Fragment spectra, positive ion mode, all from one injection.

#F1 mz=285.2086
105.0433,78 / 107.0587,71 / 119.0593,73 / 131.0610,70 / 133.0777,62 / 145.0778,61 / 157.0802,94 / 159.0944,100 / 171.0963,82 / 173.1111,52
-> No formula scored well. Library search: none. tR 3.8 min.

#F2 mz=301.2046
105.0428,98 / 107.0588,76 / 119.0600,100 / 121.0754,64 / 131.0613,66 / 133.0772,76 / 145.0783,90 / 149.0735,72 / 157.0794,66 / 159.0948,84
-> No formula scored well. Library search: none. tR 3.8 min.

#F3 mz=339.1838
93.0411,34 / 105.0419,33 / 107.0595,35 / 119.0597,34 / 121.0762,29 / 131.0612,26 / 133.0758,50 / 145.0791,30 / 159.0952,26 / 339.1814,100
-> No formula scored well. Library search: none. tR 3.8 min.

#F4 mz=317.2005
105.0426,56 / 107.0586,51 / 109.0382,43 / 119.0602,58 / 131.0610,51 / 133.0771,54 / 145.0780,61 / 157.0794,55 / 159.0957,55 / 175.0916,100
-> Small ions: 119.0602 C7H7N2+. No formula scored well. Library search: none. tR 3.8 min.

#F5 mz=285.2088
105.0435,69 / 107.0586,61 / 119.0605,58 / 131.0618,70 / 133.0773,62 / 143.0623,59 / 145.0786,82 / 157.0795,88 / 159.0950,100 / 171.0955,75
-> Small ions: 119.0605 C7H7N2+. No formula scored well. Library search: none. tR 3.8 min.

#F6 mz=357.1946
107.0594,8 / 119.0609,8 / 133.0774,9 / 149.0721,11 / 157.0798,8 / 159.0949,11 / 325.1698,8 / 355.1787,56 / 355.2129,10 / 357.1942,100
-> Formula candidates: C17H30N2O4P+, score 0.56. If right, neutral C17H29N2O4P, [M+H]+. If C17H30N2O4P+: fragments: 119.0609 C7H7N2+, 107.0594 C6H7N2+. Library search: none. tR 3.8 min.

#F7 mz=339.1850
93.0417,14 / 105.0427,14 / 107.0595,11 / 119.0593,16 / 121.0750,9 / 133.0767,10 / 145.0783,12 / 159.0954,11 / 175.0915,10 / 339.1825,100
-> No formula scored well. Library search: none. tR 3.8 min.

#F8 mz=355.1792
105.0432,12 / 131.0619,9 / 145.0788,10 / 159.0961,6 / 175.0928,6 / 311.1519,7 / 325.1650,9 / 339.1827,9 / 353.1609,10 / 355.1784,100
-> No formula scored well. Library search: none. tR 3.9 min.

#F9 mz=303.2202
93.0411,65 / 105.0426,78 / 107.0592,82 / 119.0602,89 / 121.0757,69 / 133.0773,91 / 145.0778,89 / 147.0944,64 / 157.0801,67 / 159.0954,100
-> No formula scored well. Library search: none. tR 3.9 min.

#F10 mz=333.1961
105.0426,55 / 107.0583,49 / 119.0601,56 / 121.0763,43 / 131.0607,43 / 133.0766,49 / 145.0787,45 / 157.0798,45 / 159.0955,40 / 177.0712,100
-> Small ions: 119.0601 C7H7N2+. No formula scored well. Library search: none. tR 3.9 min.

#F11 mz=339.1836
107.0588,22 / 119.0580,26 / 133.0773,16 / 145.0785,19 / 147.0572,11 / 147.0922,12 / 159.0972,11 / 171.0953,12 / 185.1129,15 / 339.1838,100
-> No formula scored well. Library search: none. tR 3.9 min.

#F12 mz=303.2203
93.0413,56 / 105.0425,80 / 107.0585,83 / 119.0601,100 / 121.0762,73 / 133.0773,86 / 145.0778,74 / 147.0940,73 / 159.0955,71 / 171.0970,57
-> No formula scored well. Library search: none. tR 3.9 min.

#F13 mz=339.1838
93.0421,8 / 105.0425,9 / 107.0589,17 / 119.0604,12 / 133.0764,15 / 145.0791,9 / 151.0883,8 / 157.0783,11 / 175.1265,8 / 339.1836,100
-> Small ions: 119.0604 C7H7N2+. No formula scored well. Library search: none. tR 3.9 min.

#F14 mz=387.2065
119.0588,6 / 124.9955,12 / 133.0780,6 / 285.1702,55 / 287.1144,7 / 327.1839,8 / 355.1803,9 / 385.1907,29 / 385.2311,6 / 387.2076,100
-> Losses from the precursor: CH4O to 355.1803, C2H4O2 to 327.1839. No formula scored well. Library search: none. tR 3.9 min.

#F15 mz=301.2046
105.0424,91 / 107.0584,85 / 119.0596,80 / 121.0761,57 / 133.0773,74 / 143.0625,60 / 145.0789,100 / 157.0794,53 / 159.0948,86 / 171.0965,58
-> No formula scored well. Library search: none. tR 3.9 min.

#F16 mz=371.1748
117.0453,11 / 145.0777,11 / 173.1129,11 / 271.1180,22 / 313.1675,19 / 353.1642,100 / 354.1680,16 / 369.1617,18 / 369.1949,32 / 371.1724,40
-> Losses from the precursor: H2O to 353.1642. Small ions: 117.0453 C7H5N2+. No formula scored well. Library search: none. tR 4.0 min.

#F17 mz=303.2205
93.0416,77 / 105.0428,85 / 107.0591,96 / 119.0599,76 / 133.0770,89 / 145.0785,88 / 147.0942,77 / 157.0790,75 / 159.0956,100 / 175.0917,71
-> No formula scored well. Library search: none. tR 4.0 min.

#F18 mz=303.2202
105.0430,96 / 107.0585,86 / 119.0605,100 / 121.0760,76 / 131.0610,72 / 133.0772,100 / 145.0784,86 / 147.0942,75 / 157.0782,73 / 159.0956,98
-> No formula scored well. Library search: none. tR 4.0 min.

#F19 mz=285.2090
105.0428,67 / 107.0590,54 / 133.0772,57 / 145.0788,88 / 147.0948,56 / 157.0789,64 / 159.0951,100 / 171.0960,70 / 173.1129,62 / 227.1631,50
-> No formula scored well. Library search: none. tR 4.0 min.

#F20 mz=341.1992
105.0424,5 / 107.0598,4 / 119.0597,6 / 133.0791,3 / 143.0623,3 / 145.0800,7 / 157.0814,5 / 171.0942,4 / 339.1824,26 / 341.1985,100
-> Small ions: 107.0598 C6H7N2+. No formula scored well. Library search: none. tR 4.0 min.

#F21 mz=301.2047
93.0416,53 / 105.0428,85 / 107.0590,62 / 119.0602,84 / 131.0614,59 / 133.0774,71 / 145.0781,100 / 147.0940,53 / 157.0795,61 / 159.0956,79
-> No formula scored well. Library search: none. tR 4.0 min.

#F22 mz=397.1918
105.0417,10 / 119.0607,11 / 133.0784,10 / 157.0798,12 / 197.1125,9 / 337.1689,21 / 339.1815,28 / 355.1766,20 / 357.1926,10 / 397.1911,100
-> Best ion formula, uncertain: C26H25N2O2+. tR 4.1 min.

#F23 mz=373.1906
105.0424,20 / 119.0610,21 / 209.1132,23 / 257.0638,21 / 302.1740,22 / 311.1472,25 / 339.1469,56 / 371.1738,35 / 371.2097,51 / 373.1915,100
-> Small ions: 119.0610 C7H7N2+. No formula scored well. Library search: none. tR 4.1 min.

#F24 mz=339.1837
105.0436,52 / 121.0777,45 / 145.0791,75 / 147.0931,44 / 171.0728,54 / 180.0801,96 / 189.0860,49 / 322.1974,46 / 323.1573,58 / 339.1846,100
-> No formula scored well. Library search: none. tR 4.1 min.

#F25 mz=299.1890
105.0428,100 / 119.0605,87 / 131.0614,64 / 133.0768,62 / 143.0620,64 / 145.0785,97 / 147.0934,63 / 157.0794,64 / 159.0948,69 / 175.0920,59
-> No formula scored well. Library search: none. tR 4.1 min.

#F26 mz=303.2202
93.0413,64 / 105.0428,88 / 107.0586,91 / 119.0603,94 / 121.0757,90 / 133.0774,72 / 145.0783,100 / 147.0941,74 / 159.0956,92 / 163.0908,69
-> No formula scored well. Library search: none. tR 4.1 min.

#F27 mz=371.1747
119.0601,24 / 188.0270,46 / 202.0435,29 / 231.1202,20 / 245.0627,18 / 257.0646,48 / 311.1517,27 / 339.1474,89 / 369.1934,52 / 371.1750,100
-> Losses from the precursor: CH4O to 339.1474, C2H4O2 to 311.1517. Small ions: 119.0601 C7H7N2+. No formula scored well. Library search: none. tR 4.1 min.

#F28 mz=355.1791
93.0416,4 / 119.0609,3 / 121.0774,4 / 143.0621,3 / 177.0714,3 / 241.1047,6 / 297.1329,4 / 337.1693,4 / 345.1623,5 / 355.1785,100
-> Small ions: 119.0609 C7H7N2+. No formula scored well. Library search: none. tR 4.1 min.

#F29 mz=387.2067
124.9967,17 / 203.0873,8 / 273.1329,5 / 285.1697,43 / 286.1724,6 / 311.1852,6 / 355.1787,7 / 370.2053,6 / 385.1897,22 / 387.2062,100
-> Losses from the precursor: CH4O to 355.1787. No formula scored well. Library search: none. tR 4.1 min.

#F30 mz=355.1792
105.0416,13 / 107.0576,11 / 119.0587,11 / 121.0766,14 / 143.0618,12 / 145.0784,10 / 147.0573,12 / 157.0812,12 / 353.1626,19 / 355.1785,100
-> Formula candidates: C17H28N2O4P+, score 0.44. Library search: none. tR 4.2 min.

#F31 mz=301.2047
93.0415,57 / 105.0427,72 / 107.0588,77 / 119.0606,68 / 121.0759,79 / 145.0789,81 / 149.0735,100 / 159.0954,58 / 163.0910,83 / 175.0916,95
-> No formula scored well. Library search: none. tR 4.2 min.

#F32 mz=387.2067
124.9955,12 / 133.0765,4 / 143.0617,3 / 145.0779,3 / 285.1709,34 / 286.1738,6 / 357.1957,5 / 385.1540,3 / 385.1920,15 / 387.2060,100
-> Losses from the precursor: CH2O to 357.1957. No formula scored well. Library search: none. tR 4.2 min.

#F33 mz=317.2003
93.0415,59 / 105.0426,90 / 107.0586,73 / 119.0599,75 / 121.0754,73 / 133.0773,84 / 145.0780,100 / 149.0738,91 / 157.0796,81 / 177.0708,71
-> Small ions: 119.0599 C7H7N2+. No formula scored well. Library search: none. tR 4.2 min.

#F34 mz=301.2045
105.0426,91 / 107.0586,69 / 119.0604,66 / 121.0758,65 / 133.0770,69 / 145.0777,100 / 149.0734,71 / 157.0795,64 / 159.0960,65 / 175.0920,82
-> No formula scored well. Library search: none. tR 4.2 min.

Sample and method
Sample origin: Sarcophyton glaucum
Mass spectrometer: maXis
Preparation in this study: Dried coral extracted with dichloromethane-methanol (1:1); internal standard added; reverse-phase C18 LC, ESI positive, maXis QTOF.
Run details: material: soft coral tissue, dried; genotype: clade D; extract: dichloromethane-methanol (1:1); latitude and longitude as deposited: 7.08 N, 134.26 E; method: C18 reverse phase, ESI positive, maXis
Project: Sarcophyton coral samples from Palau
